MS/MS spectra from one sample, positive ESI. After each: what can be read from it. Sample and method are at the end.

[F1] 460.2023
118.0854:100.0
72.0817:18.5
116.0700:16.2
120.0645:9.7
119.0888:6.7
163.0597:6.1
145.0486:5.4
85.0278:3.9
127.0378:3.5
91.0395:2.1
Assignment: Low-mass fragments fit 120.0645 C4H10NO3+, 118.0854 C5H12NO2+, 116.0700 C5H10NO2+, 72.0817 C4H10N+. RT 0.3 min.

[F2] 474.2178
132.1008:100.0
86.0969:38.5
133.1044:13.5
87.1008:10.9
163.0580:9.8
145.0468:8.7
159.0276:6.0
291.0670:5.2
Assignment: Ion formula probably C19H32N5O9+. A better scan would help confirm this. (p = 0.58). RT 0.4 min.
Peak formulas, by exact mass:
86.0969: C5H12N+

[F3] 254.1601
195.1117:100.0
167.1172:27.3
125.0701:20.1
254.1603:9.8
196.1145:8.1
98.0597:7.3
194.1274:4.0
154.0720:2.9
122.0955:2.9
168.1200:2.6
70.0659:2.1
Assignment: Tentatively Verpacamide A, NC(N)=NCCCC1NC(=O)C2CCCN2C1=O or a related isomer (C11H19N5O2, [M+H]+). Class: Carboxylic acids and derivatives. (p = 0.68). RT 0.4 min.
Peak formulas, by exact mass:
98.0597: C5H8NO+
125.0701: C6H9N2O+
167.1172: C9H15N2O+
254.1603: precursor
Chance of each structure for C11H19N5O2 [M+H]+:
Verpacamide A, NC(N)=NCCCC1NC(=O)C2CCCN2C1=O, p=0.68
other, p=0.32

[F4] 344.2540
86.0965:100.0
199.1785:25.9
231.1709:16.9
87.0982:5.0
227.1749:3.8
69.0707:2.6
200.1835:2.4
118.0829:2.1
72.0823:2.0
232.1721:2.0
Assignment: Tentatively Leu-Ile-Val, CCC(C)C(NC(=O)C(N)CC(C)C)C(=O)NC(C(=O)O)C(C)C or a related isomer (C17H33N3O4, [M+H]+). (p = 0.52). RT 3.5 min.
Peak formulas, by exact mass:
86.0965: C5H12N+
231.1709: C11H23N2O3+
Chance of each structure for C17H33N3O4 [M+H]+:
Ile-Ile-Val, CCC(C)C(N)C(=O)NC(C(=O)NC(C(=O)O)C(C)C)C(C)CC, p=0.18
Leu-Ile-Val, CCC(C)C(NC(=O)C(N)CC(C)C)C(=O)NC(C(=O)O)C(C)C, p=0.07
Ile-Leu-Val, CCC(C)C(N)C(=O)NC(CC(C)C)C(=O)NC(C(=O)O)C(C)C, p=0.07
Leu-Leu-Val, CC(C)CC(N)C(=O)NC(CC(C)C)C(=O)NC(C(=O)O)C(C)C, p=0.05
other, p=0.63

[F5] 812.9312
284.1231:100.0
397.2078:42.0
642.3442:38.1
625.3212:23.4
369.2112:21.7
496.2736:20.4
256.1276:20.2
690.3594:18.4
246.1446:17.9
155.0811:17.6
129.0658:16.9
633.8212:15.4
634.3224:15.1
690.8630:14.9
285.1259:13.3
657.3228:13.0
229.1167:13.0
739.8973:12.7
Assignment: Low-mass fragments fit 129.0658 C5H9N2O2+. RT 4.1 min.

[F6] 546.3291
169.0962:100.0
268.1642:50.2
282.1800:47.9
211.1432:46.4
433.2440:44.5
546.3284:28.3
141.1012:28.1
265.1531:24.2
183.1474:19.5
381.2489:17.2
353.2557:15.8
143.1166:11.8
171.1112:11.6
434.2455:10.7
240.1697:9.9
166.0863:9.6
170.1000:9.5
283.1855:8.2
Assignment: Tentatively CCC(C)C(N)C(=O)N1CCCC1C(=O)NC(C)C(=O)NC(C(=O)NC(Cc1ccccc1)C(=O)O)C(C)C or a related isomer (C28H43N5O6, [M+H]+). Class: Polypeptides. (p = 0.52). RT 4.2 min.
Peak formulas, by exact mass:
166.0863: C9H12NO2+
169.0962: C8H13N2O2+
211.1432: C11H19N2O2+
240.1697: C12H22N3O2+
268.1642: C13H22N3O3+
282.1800: C14H24N3O3+
353.2557: C18H33N4O3+
381.2489: C19H33N4O4+
433.2440: C22H33N4O5+
546.3284: precursor
Chance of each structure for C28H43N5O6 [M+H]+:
CCC(C)C(N)C(=O)N1CCCC1C(=O)NC(C)C(=O)NC(C(=O)NC(Cc1ccccc1)C(=O)O)C(C)C, p=0.41
CC(C)CC(N)C(=O)N1CCCC1C(=O)NC(C)C(=O)NC(C(=O)NC(Cc1ccccc1)C(=O)O)C(C)C (in silico), p=0.04
other, p=0.55

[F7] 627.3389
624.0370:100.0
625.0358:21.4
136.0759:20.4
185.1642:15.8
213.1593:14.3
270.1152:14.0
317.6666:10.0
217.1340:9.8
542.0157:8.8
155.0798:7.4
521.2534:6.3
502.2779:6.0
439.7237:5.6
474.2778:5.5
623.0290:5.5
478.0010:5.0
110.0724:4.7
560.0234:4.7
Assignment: Ion formula probably C30H52NaO12+. A better scan would help confirm this. Much of the strong signal is not assigned to this ion. RT 4.2 min.

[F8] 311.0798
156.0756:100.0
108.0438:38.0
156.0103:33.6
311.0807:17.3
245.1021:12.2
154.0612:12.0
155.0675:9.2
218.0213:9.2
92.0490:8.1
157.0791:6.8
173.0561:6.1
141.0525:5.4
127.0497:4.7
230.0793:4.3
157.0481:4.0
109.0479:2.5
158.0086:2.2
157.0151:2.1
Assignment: Likely Sulfadimethoxine, COc1cc(NS(=O)(=O)c2ccc(N)cc2)nc(OC)n1 (C12H14N4O4S, [M+H]+). RT 4.4 min.

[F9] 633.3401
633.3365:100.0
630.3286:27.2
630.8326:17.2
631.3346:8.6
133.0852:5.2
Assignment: Ion formula probably C33H54KO9+. Another ion of the same compound would help confirm this. RT 4.4 min.

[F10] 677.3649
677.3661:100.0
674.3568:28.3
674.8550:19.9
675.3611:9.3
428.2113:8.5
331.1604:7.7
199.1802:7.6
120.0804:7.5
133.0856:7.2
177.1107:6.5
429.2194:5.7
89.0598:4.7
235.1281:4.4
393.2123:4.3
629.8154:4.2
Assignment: C36H49N6O7+; most likely C36H48N6O7 as [M+H]+. No structure assigned. A better scan would help confirm this. (p = 0.90). RT 4.5 min.
Peak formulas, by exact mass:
120.0804: C8H10N+
199.1802: C11H23N2O+
235.1281: C9H19N2O5+
331.1604: C13H23N4O6+
393.2123: C19H29N4O5+
428.2113: C18H30N5O7+
429.2194: C27H29N2O3+
Chance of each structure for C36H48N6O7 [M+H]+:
CCC(C)C(N)C(=O)NC(C(=O)NC(Cc1ccc(O)cc1)C(=O)N1CCCC1C(=O)NC(Cc1c[nH]c2ccccc12)C(=O)O)C(C)C, p=0.16
CCC(C)C(NC(=O)C(N)C(C)C)C(=O)NC(Cc1ccc(O)cc1)C(=O)N1CCCC1C(=O)NC(Cc1c[nH]c2ccccc12)C(=O)O (in silico), p=0.11
other, p=0.73

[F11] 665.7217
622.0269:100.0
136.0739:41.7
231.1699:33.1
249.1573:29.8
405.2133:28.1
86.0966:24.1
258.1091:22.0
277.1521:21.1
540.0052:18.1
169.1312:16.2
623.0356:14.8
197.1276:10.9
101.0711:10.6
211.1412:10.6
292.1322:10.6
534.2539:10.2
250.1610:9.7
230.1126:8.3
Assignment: Low-mass fragments fit 101.0711 C4H9N2O+, 86.0966 C5H12N+. Possible markers: 86.0966 (leucine or isoleucine immonium). RT 5.0 min.

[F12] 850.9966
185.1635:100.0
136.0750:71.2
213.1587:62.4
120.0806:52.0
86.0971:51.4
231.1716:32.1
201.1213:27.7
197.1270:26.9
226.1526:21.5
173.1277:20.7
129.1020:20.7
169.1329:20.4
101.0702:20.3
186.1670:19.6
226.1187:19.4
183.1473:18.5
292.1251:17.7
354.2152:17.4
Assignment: Low-mass fragments fit 120.0806 C8H10N+, 101.0702 C4H9N2O+, 86.0971 C5H12N+. Possible markers: 120.0806 (phenylalanine immonium), 86.0971 (leucine or isoleucine immonium). RT 5.2 min.

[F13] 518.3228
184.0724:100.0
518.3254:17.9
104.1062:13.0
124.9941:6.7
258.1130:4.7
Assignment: Likely the lipid LPC 18:3 (C26H48NO7P, [M+H]+). (p = 0.78). RT 6.5 min.
Peak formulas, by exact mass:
104.1062: C5H14NO+
184.0724: C5H15NO4P+
258.1130: C15H16NO3+
518.3254: precursor

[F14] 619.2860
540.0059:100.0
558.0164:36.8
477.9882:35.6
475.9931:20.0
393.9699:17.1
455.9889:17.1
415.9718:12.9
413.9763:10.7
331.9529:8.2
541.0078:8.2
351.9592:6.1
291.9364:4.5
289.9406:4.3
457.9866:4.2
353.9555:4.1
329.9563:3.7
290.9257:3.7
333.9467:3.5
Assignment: Ion formula C27H49NaO12P+; adduct and structure open. A better scan would help confirm this. Much of the strong signal is not assigned to this ion. RT 6.6 min.

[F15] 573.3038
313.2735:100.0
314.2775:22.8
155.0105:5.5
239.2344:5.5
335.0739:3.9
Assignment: Likely the lipid LPI 16:0 (C25H49O12P, [M+H]+). (p = 0.89). RT 6.8 min.
Peak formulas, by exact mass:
155.0105: C3H8O5P+
313.2735: C19H37O3+

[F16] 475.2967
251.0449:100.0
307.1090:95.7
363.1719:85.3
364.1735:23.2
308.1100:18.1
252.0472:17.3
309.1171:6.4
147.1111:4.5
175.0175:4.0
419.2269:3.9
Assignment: C28H44O4P+; most likely C28H43O4P as [M+H]+. No structure assigned. Class: Organic phosphoric acids and derivatives. (p = 0.90). RT 8.2 min.
Peak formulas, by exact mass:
307.1090: C16H20O4P+
363.1719: C20H28O4P+
Chance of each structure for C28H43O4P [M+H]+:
bis(2,4-ditert-butylphenyl) hydrogen phosphate, CC(C)(C)c1ccc(OP(=O)(O)Oc2ccc(C(C)(C)C)cc2C(C)(C)C)c(C(C)(C)C)c1, p=0.30
bis(2,6-ditert-butylphenyl) hydrogen phosphate, CC(C)(C)c1cccc(C(C)(C)C)c1OP(=O)(O)Oc1c(C(C)(C)C)cccc1C(C)(C)C, p=0.07
CC(C)(C)CC(C)(C)c1ccc(OP(=O)(O)Oc2ccc(C(C)(C)CC(C)(C)C)cc2)cc1, p=0.04
bis(3,5-ditert-butylphenyl) hydrogen phosphate, CC(C)(C)c1cc(OP(=O)(O)Oc2cc(C(C)(C)C)cc(C(C)(C)C)c2)cc(C(C)(C)C)c1, p=0.03
other, p=0.56

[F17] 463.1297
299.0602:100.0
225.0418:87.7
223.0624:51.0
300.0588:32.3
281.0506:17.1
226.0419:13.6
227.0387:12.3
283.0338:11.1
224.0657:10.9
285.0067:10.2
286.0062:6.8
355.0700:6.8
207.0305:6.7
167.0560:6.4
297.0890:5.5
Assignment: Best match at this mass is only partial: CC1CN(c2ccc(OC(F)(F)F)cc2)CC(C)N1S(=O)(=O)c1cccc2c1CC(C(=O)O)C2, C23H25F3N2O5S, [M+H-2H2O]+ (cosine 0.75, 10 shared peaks). RT 8.3 min.

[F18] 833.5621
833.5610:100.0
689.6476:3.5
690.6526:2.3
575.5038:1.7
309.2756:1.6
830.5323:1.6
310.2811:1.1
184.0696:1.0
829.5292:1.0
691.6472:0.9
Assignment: Ion formula probably C42H82NaO14+. Another ion of the same compound would help confirm this. RT 8.9 min.

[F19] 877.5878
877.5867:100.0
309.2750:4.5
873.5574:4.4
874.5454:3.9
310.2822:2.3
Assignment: Ion formula probably C44H86NaO15+. Another ion of the same compound would help confirm this. RT 8.9 min.

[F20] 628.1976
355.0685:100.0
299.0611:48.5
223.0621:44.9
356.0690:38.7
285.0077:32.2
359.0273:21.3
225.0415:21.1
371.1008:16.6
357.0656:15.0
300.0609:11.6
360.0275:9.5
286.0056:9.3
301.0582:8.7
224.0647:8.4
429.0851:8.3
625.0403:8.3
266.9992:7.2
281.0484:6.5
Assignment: Likely siloxane background ion. (p = 0.95). RT 9.5 min.

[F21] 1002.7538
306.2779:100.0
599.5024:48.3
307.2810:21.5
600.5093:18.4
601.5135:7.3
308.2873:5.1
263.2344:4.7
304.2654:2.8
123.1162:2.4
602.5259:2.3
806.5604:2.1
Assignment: C59H105NO9P+; most likely C59H104NO9P as [M+H]+. No structure assigned. Class: Glycerophospholipids. (p = 0.94). RT 9.7 min.
Peak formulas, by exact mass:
306.2779: C20H36NO+
599.5024: C39H67O4+
600.5093: C35H71NO4P+
Chance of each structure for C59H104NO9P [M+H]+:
CCCCCC=CCC=CCCCCCCCC(=O)NCCOP(=O)(O)OCC(COC(=O)CCCCCCCC=CCC=CCCCCC)OC(=O)CCCCCCCC=CCC=CCCCCC, p=0.30
CCCC=CCC=CCCCCCCCC(=O)OCC(COP(=O)(O)OCCNC(=O)CCCCCCCC=CCC=CCCCCC)OC(=O)CCCCCCCCCC=CCC=CCCCCC, p=0.06
other, p=0.64

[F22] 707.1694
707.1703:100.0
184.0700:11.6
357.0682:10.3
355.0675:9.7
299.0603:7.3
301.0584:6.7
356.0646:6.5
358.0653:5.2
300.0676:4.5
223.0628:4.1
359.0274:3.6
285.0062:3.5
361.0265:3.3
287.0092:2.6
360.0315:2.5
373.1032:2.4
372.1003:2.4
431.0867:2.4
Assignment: Likely siloxane background ion. A better scan would help confirm this. (p = 0.93). RT 10.0 min.

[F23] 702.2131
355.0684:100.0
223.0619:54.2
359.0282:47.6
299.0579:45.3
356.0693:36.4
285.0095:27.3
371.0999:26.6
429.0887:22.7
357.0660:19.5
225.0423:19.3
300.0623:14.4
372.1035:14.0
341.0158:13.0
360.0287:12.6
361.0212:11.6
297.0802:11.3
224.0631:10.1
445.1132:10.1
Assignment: Likely siloxane background ion. (p = 0.95). RT 10.0 min.

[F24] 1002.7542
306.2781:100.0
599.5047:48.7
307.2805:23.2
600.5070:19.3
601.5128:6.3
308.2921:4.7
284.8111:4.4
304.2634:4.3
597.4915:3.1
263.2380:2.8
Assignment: C59H105NO9P+; most likely C59H104NO9P as [M+H]+. No structure assigned. Class: Glycerophospholipids. (p = 0.94). RT 10.4 min.
Peak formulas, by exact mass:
304.2634: C20H34NO+
306.2781: C20H36NO+
599.5047: C39H67O4+
Chance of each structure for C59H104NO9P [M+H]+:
CCCCCC=CCC=CCCCCCCCC(=O)NCCOP(=O)(O)OCC(COC(=O)CCCCCCCC=CCC=CCCCCC)OC(=O)CCCCCCCC=CCC=CCCCCC, p=0.30
CCCC=CCC=CCCCCCCCC(=O)OCC(COP(=O)(O)OCCNC(=O)CCCCCCCC=CCC=CCCCCC)OC(=O)CCCCCCCCCC=CCC=CCCCCC, p=0.06
other, p=0.64

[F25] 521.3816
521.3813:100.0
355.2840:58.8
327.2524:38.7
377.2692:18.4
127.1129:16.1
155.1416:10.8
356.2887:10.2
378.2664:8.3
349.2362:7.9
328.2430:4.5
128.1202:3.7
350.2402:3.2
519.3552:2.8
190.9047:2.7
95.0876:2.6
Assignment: Ion formula probably C29H54NaO6+. RT 10.7 min.
Peak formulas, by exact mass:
349.2362: C19H34NaO4+
355.2840: C21H39O4+
521.3813: precursor

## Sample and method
Source given for the study: food metagenome
Acquired on: maXis
Preparation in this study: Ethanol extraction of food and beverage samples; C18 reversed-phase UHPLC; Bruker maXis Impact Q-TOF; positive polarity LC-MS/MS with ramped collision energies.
Material: food and beverage
Extract: ethanol
Method: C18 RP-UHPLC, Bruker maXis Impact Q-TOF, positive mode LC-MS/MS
Data set: Global Foodomics dataset 3500
Keywords: food
